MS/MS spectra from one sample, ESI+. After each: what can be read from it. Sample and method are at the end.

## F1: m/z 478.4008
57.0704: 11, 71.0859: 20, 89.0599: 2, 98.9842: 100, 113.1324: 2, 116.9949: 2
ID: Fragments with one fitting formula: 71.0859 C5H11+, 57.0704 C4H9+. Candidate ion formulas, none certain: C26H57NO4P+ (score 0.33, explains 94%). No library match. Retention 6.4 min.

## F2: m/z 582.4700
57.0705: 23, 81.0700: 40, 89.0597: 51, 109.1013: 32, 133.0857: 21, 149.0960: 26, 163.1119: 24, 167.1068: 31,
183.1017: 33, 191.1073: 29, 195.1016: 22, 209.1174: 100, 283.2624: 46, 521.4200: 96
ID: Tentative composition C32H65NNaO6+. Another ion of the same compound would help confirm this. Retention 6.4 min.
Assigned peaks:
  57.0705 = C4H9+
  81.0700 = C6H9+
  109.1013 = C8H13+
  149.0960 = C10H13O+
  163.1119 = C11H15O+
  167.1068 = C10H15O2+
  183.1017 = C10H15O3+
  191.1073 = C12H15O2+
  195.1016 = C11H15O3+
  209.1174 = C12H17O3+
  283.2624 = C18H35O2+
  521.4200 = C30H58NaO5+ (loss of C2H7NO)

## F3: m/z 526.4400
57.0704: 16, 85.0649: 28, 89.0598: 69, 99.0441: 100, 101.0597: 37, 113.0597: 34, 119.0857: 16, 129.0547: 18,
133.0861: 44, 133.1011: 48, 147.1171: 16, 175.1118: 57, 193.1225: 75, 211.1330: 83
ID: Fragments with one fitting formula: 147.1171 C11H15+, 133.1011 C10H13+, 133.0861 C6H13O3+, 119.0857 C9H11+, 89.0598 C4H9O2+, 85.0649 C5H9O+, 57.0704 C4H9+. Possible markers: 133.0861 (polyethylene glycol unit), 89.0598 (polyethylene glycol unit). No confident formula. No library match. Retention 6.4 min.

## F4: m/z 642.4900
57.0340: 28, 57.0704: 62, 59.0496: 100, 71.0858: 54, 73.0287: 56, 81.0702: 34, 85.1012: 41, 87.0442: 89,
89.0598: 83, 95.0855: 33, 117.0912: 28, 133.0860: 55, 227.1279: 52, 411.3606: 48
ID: Tentative composition C34H69NNaO8+. Another ion of the same compound would help confirm this. Retention 6.5 min.
Assigned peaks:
  57.0340 = C3H5O+
  57.0704 = C4H9+
  59.0496 = C3H7O+
  71.0858 = C5H11+
  73.0287 = C3H5O2+
  81.0702 = C6H9+
  85.1012 = C6H13+
  87.0442 = C4H7O2+
  95.0855 = C7H11+
  117.0912 = C6H13O2+
  227.1279 = C12H19O4+

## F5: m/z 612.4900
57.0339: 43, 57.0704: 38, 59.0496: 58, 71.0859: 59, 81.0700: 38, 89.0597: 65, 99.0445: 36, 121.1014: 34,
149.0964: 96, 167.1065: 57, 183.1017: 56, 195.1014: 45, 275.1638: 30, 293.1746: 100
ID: Fragments with one fitting formula: 149.0964 C10H13O+, 99.0445 C5H7O2+, 89.0597 C4H9O2+, 81.0700 C6H9+, 71.0859 C5H11+, 59.0496 C3H7O+, 57.0704 C4H9+, 57.0339 C3H5O+. Possible markers: 89.0597 (polyethylene glycol unit). No confident formula. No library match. Retention 6.5 min.

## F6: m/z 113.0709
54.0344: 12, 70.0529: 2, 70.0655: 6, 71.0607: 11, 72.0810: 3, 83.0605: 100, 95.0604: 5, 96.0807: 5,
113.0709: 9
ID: Ion C5H9N2O+, likely [M+H]+ of C5H8N2O; structure open. Retention 6.5 min.
Assigned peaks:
  54.0344 = C3H4N+ (loss of C2H5NO)
  70.0655 = C4H8N+ (loss of HNCO)
  71.0607 = C3H7N2+ (loss of C2H2O)
  83.0605 = C4H7N2+ (loss of CH2O)
  95.0604 = C5H7N2+ (loss of H2O)
  113.0709 = precursor

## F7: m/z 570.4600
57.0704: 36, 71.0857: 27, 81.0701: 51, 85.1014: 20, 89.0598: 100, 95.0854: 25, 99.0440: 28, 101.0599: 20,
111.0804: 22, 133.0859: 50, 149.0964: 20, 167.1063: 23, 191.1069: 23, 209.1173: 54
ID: Fragments with one fitting formula: 149.0964 C10H13O+, 101.0599 C5H9O2+, 95.0854 C7H11+, 89.0598 C4H9O2+, 85.1014 C6H13+, 81.0701 C6H9+, 71.0857 C5H11+, 57.0704 C4H9+. Possible markers: 89.0598 (polyethylene glycol unit). No confident formula. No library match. Retention 6.5 min.

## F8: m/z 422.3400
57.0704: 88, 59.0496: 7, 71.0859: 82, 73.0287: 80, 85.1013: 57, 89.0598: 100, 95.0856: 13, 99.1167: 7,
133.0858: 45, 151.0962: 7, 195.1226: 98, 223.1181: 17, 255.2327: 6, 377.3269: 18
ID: Fragments with one fitting formula: 99.1167 C7H15+, 95.0856 C7H11+, 89.0598 C4H9O2+, 85.1013 C6H13+, 73.0287 C3H5O2+, 71.0859 C5H11+, 59.0496 C3H7O+, 57.0704 C4H9+. Possible markers: 89.0598 (polyethylene glycol unit). No confident formula. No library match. Retention 6.5 min.

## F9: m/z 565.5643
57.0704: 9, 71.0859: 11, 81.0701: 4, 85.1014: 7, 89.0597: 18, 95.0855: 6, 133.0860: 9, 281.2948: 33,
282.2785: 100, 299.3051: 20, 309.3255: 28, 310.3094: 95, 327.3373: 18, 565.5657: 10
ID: [M+H]+ of C36H72N2O2; probably N-[2-(hexadecanoylamino)ethyl]octadecanamide, CCCCCCCCCCCCCCCCCC(=O)NCCNC(=O)CCCCCCCCCCCCCCC or a near isomer. Retention 6.5 min.
Ranked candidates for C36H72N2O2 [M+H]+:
  N-[2-(hexadecanoylamino)ethyl]octadecanamide, CCCCCCCCCCCCCCCCCC(=O)NCCNC(=O)CCCCCCCCCCCCCCC (71%)
  other (29%)
Assigned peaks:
  57.0704 = C4H9+
  71.0859 = C5H11+
  85.1014 = C6H13+
  95.0855 = C7H11+
  281.2948 = C18H37N2+
  282.2785 = C18H36NO+
  299.3051 = C18H39N2O+
  309.3255 = C20H41N2+
  310.3094 = C20H40NO+
  327.3373 = C20H43N2O+
  565.5657 = precursor

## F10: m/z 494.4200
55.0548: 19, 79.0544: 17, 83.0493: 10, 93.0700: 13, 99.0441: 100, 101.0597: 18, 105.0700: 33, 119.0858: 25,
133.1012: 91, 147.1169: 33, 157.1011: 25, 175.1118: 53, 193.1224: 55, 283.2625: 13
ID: Ion C30H56NO4+, likely [M+NH4]+ of C30H52O4; structure open. Retention 6.5 min.
Assigned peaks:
  55.0548 = C4H7+
  79.0544 = C6H7+
  83.0493 = C5H7O+
  93.0700 = C7H9+
  99.0441 = C5H7O2+
  101.0597 = C5H9O2+
  105.0700 = C8H9+
  119.0858 = C9H11+
  133.1012 = C10H13+
  147.1169 = C11H15+
  157.1011 = C12H13+
  175.1118 = C12H15O+
  193.1224 = C12H17O2+
  283.2625 = C18H35O2+

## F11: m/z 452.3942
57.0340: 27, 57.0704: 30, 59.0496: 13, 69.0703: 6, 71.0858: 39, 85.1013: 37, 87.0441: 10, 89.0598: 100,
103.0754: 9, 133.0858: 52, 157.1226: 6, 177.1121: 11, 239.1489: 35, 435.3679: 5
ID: [M+NH4]+ of C24H50O6; a weak lead is CCCCCCCCCCCCCCOCCOCCOCCOCCOCCO or something close to it. Likely class: Organooxygen compounds. Retention 6.5 min.
Ranked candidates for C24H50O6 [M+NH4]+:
  CCCCCCCCCCCCCCOCCOCCOCCOCCOCCO (53%)
  other (47%)
Assigned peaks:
  57.0340 = C3H5O+
  57.0704 = C4H9+
  59.0496 = C3H7O+
  69.0703 = C5H9+
  71.0858 = C5H11+
  85.1013 = C6H13+
  87.0441 = C4H7O2+
  103.0754 = C5H11O2+
  157.1226 = C9H17O2+
  239.1489 = C10H23O6+
  435.3679 = C24H51O6+ (loss of NH3)

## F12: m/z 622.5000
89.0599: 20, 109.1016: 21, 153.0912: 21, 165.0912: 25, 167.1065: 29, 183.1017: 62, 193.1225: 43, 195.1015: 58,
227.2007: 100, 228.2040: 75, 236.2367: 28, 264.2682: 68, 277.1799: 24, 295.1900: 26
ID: Fragments with one fitting formula: 109.1016 C8H13+, 89.0599 C4H9O2+. Possible markers: 89.0599 (polyethylene glycol unit). No confident formula. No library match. Retention 6.5 min.

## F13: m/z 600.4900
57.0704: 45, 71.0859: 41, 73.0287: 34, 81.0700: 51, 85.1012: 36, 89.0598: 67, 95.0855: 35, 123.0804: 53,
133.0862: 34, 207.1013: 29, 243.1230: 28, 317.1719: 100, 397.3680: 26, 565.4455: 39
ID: Fragments with one fitting formula: 133.0862 C6H13O3+, 95.0855 C7H11+, 89.0598 C4H9O2+, 85.1012 C6H13+, 81.0700 C6H9+, 73.0287 C3H5O2+, 71.0859 C5H11+, 57.0704 C4H9+. Possible markers: 133.0862 (polyethylene glycol unit), 89.0598 (polyethylene glycol unit). No confident formula. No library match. Retention 6.5 min.

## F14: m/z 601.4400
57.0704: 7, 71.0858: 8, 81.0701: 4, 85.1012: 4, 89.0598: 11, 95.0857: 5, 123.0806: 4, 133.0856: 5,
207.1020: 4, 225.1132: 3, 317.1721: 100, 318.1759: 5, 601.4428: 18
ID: Ion C35H62NaO6+, likely [M+Na]+ of C35H62O6; structure open. Another ion of the same compound would help confirm this. Retention 6.5 min.
Assigned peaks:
  57.0704 = C4H9+
  71.0858 = C5H11+
  81.0701 = C6H9+
  95.0857 = C7H11+
  317.1721 = C17H26NaO4+
  601.4428 = precursor

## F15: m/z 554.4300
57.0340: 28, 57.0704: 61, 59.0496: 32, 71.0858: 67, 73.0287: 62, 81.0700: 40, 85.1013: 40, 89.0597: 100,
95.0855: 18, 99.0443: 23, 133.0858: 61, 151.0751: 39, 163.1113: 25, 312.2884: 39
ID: Fragments with one fitting formula: 99.0443 C5H7O2+, 95.0855 C7H11+, 89.0597 C4H9O2+, 85.1013 C6H13+, 81.0700 C6H9+, 73.0287 C3H5O2+, 71.0858 C5H11+, 59.0496 C3H7O+, 57.0704 C4H9+, 57.0340 C3H5O+. Possible markers: 89.0597 (polyethylene glycol unit). No confident formula. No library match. Retention 6.5 min.

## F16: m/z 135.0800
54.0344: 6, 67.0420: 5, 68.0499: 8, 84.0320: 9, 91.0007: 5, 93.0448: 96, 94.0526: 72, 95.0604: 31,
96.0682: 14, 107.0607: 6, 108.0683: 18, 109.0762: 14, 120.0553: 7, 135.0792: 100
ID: Losses from the precursor: HCN to 108.0683. Fragments with one fitting formula: 120.0553 C6H6N3+, 107.0607 C6H7N2+, 95.0604 C5H7N2+, 93.0448 C5H5N2+, 68.0499 C4H6N+. No confident formula. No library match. Retention 6.6 min.

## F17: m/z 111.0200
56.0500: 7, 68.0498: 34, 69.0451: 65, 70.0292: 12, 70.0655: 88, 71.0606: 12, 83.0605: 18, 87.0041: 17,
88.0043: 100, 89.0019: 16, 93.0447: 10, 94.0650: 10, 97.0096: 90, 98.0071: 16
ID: No confident formula. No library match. Retention 6.6 min.

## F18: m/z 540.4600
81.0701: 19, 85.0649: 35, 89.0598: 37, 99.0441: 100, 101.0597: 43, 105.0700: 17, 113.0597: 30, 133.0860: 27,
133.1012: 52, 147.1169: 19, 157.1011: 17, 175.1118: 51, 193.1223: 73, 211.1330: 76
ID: Tentative composition C32H62NO5+. Retention 6.6 min.
Assigned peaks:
  81.0701 = C6H9+
  85.0649 = C5H9O+
  99.0441 = C5H7O2+
  101.0597 = C5H9O2+
  105.0700 = C8H9+
  113.0597 = C6H9O2+
  133.1012 = C10H13+
  147.1169 = C11H15+
  157.1011 = C12H13+
  175.1118 = C12H15O+
  193.1223 = C12H17O2+
  211.1330 = C12H19O3+

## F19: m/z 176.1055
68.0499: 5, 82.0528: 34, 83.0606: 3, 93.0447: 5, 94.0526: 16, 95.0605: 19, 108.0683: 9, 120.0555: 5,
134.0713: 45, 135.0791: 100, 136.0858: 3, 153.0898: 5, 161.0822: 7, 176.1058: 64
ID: Tentative composition C9H15NNaO+. Another ion of the same compound would help confirm this. Retention 6.6 min.

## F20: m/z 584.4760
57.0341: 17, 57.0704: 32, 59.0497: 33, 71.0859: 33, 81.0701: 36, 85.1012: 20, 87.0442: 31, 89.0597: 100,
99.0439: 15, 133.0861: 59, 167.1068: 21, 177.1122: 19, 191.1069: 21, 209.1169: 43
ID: Ion C30H66NO9+, likely [M+NH4]+ of C30H62O9; structure open. This scan alone may not settle the call. Retention 6.6 min.
Ranked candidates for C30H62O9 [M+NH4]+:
  CCCCCCCCCCCCCCOCCOCCOCCOCCOCCOCCOCCOCCO (28%)
  other (72%)
Assigned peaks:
  57.0341 = C3H5O+
  57.0704 = C4H9+
  59.0497 = C3H7O+
  71.0859 = C5H11+
  81.0701 = C6H9+
  85.1012 = C6H13+
  87.0442 = C4H7O2+
  89.0597 = C4H9O2+
  99.0439 = C5H7O2+
  133.0861 = C6H13O3+
  167.1068 = C10H15O2+
  177.1122 = C8H17O4+
  191.1069 = C12H15O2+
  209.1169 = C12H17O3+

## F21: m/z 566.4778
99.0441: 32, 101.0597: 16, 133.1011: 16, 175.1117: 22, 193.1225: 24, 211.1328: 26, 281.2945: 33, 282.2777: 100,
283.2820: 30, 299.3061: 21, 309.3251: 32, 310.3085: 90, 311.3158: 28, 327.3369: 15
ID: Tentative composition C34H64NO5+. The call may need more than this one scan. Retention 6.6 min.
Assigned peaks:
  99.0441 = C5H7O2+
  101.0597 = C5H9O2+
  133.1011 = C10H13+
  175.1117 = C12H15O+
  193.1225 = C12H17O2+
  211.1328 = C12H19O3+
  282.2777 = C18H36NO+

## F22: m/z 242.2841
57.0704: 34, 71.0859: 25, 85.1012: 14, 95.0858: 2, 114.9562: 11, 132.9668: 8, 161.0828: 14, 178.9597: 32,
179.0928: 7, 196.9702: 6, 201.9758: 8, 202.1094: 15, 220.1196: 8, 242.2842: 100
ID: Ion formula C16H36N+; adduct and structure open. Retention 6.6 min.

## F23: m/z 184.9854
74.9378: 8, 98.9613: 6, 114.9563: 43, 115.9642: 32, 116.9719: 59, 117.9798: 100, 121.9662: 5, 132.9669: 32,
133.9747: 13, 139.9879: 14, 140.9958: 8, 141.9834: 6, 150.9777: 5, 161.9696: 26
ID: Likely inorganic or metal-containing ion. Retention 6.6 min.

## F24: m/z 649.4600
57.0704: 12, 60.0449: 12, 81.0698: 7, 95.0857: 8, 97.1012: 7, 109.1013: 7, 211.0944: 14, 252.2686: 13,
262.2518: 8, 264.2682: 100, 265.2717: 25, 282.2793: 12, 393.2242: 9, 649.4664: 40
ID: Fragments with one fitting formula: 109.1013 C8H13+, 97.1012 C7H13+, 95.0857 C7H11+, 81.0698 C6H9+, 60.0449 C2H6NO+, 57.0704 C4H9+. No confident formula. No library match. Retention 6.7 min.

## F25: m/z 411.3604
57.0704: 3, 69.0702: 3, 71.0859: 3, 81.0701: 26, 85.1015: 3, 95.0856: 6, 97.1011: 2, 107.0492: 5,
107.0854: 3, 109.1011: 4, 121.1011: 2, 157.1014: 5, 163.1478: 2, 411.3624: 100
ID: Ion C29H47O+, likely [M+H]+ of C29H46O; structure open. Likely class: Steroids and steroid derivatives. Retention 6.7 min.
Ranked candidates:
  Stigmasta-3,5-dien-7-one, CCC(CCC(C)C1CCC2C3C(=O)C=C4C=CCCC4(C)C3CCC12C)C(C)C as [M+H]+ (32%)
  CCC(CCC(C)C1CCC2C3C(=O)C=C4CC(O)CCC4(C)C3CCC12C)C(C)C as [M+H-H2O]+ (6%)
  Stigmasta-4,6-dien-3-one, CCC(CCC(C)C1CCC2C3C=CC4=CC(=O)CCC4(C)C3CCC12C)C(C)C as [M+H]+ (4%)
  other (58%)
Assigned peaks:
  57.0704 = C4H9+
  69.0702 = C5H9+
  71.0859 = C5H11+
  81.0701 = C6H9+
  85.1015 = C6H13+
  95.0856 = C7H11+
  97.1011 = C7H13+
  107.0492 = C7H7O+
  107.0854 = C8H11+
  109.1011 = C8H13+
  157.1014 = C12H13+
  163.1478 = C12H19+
  411.3624 = precursor

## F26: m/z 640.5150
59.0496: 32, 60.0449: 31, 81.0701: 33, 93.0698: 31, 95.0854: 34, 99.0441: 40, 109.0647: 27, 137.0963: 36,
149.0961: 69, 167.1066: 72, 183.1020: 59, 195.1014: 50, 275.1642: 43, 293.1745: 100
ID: Tentative composition C37H70NO7+. This scan alone may not settle the call. Retention 6.7 min.
Assigned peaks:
  59.0496 = C3H7O+
  81.0701 = C6H9+
  93.0698 = C7H9+
  95.0854 = C7H11+
  99.0441 = C5H7O2+
  109.0647 = C7H9O+
  137.0963 = C9H13O+
  149.0961 = C10H13O+
  167.1066 = C10H15O2+
  183.1020 = C10H15O3+
  195.1014 = C11H15O3+
  275.1642 = C17H23O3+
  293.1745 = C17H25O4+

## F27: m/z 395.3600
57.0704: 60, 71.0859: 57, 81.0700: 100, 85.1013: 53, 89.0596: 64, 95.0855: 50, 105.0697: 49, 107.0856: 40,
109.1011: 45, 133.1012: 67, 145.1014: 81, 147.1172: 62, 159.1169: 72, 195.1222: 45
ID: Fragments with one fitting formula: 159.1169 C12H15+, 147.1172 C11H15+, 145.1014 C11H13+, 133.1012 C10H13+, 109.1011 C8H13+, 107.0856 C8H11+, 105.0697 C8H9+, 95.0855 C7H11+, 89.0596 C4H9O2+, 85.1013 C6H13+, 81.0700 C6H9+, 71.0859 C5H11+, 57.0704 C4H9+. Possible markers: 89.0596 (polyethylene glycol unit). No confident formula. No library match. Retention 6.7 min.

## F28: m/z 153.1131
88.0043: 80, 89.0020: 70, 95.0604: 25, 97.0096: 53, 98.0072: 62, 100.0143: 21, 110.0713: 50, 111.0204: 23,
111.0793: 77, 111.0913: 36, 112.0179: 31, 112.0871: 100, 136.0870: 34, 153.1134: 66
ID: Tentative composition C7H13N4+. Retention 6.7 min.

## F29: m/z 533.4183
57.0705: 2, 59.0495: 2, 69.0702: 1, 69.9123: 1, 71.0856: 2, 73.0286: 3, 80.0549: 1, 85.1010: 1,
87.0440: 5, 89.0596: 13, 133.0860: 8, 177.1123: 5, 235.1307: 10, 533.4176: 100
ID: Fragments with one fitting formula: 89.0596 C4H9O2+, 87.0440 C4H7O2+, 85.1010 C6H13+, 73.0286 C3H5O2+, 71.0856 C5H11+, 69.0702 C5H9+, 59.0495 C3H7O+, 57.0705 C4H9+. Possible markers: 89.0596 (polyethylene glycol unit). No confident formula. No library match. Retention 6.7 min.

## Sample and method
Organism: Homo sapiens
Mass spectrometer: Q Exactive
Preparation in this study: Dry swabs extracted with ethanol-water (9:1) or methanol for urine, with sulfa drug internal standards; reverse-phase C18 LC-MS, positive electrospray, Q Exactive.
Run details: method: C18 positive ESI, Q Exactive; material: anal region; extract: ethanol-water (9:1); clinical group: healthy
Data set: Amerindians UrbanizationGradient
Accession: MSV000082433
